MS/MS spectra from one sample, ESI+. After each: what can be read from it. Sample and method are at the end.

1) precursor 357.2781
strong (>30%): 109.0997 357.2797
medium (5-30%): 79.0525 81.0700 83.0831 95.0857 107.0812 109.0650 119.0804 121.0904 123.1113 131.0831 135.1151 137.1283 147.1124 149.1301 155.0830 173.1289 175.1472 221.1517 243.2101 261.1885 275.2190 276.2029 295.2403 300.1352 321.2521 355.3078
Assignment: The ion is C24H37O2+. Possibly formed in the source. RT 8.5 min.

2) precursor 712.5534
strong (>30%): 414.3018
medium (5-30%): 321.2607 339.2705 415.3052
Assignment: The ion is C44H74NO6+. RT 8.8 min.

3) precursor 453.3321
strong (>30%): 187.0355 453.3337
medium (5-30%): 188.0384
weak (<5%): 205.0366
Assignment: Ion formula probably C28H46NaO3+. This ion alone may not settle the call. (p = 0.79). RT 8.9 min.
Annotated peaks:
187.0355 C9H8NaO3+
453.3337 precursor

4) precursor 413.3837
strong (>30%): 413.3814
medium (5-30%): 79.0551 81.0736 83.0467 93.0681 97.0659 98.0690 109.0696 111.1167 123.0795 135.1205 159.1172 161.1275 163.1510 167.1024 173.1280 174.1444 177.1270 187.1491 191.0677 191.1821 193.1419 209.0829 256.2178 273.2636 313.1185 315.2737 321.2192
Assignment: Fragments with one fitting formula: 159.1172 C12H15+, 111.1167 C8H15+. RT 9.5 min.

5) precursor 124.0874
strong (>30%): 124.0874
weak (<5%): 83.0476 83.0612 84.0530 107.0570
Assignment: The ion is C6H10N3+. A better scan would help confirm this. RT 9.1 min.

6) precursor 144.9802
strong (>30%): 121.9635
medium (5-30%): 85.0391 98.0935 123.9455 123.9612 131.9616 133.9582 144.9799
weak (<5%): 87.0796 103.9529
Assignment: Likely inorganic or metal-containing ion. (p = 0.80). RT 8.9 min.

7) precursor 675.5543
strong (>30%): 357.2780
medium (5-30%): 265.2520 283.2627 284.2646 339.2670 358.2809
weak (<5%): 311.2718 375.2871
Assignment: Ion C42H75O6+, likely [M+H]+ of C42H74O6; structure open. Class: Steroids and steroid derivatives. (p = 0.89). RT 8.5 min.
Ranked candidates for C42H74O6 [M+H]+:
CCCCCCC(O)CCCCCCCCCCC(=O)OC1CCC2(C)C(CCC3C2CC(O)C2(C)C(C(C)CCC(=O)O)CCC32)C1 (in silico): 8%
CCCCCCC(O)CCCCCCCCCCC(=O)OC1CCC2(C)C(C1)CC(O)C1C2CCC2(C)C(C(C)CCC(=O)O)CCC12 (in silico): 6%
not listed: 86%
Annotated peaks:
265.2520 C18H33O+
283.2627 C18H35O2+
311.2718 C23H35+
339.2670 C24H35O+
357.2780 C24H37O2+
375.2871 C24H39O3+

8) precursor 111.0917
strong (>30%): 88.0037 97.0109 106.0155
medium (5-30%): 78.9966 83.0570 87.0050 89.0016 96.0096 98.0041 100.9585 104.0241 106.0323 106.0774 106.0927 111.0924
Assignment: Ion formula probably C6H11N2+. A better scan would help confirm this. Much of the strong signal is not assigned to this ion. RT 10.0 min.

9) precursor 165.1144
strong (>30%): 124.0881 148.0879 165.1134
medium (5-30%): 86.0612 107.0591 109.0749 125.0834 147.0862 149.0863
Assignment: Ion formula probably C8H13N4+. A better scan would help confirm this. RT 10.0 min.

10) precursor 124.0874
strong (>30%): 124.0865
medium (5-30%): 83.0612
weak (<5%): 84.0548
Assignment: Ion formula probably C6H10N3+. A better scan would help confirm this. RT 10.0 min.

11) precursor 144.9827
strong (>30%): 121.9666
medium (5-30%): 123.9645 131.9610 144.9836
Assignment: Likely inorganic or metal-containing ion. (p = 0.80). RT 10.0 min.

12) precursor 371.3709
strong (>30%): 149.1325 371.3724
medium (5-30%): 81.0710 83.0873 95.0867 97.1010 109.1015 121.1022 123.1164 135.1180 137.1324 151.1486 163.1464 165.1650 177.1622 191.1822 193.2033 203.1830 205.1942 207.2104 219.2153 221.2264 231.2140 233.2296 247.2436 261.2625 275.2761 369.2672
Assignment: Fragments with one fitting formula: 151.1486 C11H19+, 149.1325 C11H17+, 137.1324 C10H17+, 123.1164 C9H15+, 109.1015 C8H13+, 97.1010 C7H13+. RT 9.5 min.

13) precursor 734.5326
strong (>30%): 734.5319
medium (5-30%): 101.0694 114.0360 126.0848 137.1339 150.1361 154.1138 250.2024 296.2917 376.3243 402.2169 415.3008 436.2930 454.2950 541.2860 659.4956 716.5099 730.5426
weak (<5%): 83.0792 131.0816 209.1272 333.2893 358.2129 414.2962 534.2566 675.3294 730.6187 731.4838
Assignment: The ion is C44H73NNaO6+. This ion alone may not settle the call. RT 8.8 min.

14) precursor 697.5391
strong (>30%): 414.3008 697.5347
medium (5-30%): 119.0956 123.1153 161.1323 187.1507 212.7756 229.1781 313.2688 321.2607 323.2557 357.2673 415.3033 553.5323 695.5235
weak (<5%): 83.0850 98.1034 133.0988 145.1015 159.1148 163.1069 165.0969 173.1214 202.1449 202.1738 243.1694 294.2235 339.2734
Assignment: Ion formula probably C44H73O6+. This ion alone may not settle the call. RT 8.5 min.

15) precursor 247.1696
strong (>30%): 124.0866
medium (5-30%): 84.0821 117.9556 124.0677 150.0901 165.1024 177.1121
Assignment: Ion formula probably C16H23O2+. A better scan would help confirm this. Much of the strong signal is not assigned to this ion. RT 10.0 min.

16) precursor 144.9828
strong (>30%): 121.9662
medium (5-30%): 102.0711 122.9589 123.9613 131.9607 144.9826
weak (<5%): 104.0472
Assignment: Likely inorganic or metal-containing ion. (p = 0.80). RT 9.2 min.

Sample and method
Organism: Homo sapiens
MS platform: maXis
Extract: methanol-water (1:1)
Material: feces
Clinical group: liver cirrhosis
Method: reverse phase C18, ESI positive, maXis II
Study: twin study
